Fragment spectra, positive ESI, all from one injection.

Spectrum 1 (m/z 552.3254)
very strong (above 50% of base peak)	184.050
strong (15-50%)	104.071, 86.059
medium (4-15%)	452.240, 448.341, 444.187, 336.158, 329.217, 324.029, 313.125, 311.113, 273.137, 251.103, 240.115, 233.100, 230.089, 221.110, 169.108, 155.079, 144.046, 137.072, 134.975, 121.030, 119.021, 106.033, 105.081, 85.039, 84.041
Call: Unknown. It comes off at 4.3 min.

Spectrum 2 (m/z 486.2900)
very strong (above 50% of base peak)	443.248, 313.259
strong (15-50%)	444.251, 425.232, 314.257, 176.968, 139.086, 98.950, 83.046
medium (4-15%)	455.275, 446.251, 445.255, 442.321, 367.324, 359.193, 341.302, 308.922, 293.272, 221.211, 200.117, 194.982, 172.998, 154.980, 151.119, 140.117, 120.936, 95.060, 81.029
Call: No confident match or formula. It comes off at 5.8 min.

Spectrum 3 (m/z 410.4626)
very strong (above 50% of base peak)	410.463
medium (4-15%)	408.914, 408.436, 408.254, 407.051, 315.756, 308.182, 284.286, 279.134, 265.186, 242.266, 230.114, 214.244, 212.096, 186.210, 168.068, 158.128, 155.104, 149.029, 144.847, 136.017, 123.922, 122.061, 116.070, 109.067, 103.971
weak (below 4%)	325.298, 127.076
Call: No confident match or formula. It comes off at 7.5 min.

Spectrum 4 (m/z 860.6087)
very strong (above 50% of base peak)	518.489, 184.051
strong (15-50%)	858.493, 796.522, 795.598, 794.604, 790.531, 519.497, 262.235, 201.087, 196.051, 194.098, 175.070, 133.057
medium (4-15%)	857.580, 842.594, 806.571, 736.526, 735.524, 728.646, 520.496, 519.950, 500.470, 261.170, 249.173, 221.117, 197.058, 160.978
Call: A weak lead: Hex2Cer 34:2;O2, C46H85NO13, [M+H]+. It comes off at 7.6 min.

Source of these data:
Sample origin: Homo sapiens
Instrument: maXis
Study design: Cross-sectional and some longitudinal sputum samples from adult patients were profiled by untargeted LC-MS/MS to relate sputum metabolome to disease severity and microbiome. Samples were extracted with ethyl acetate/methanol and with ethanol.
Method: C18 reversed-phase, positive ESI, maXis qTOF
Material: sputum
Project: Cross Sectional CF Sputum Samples
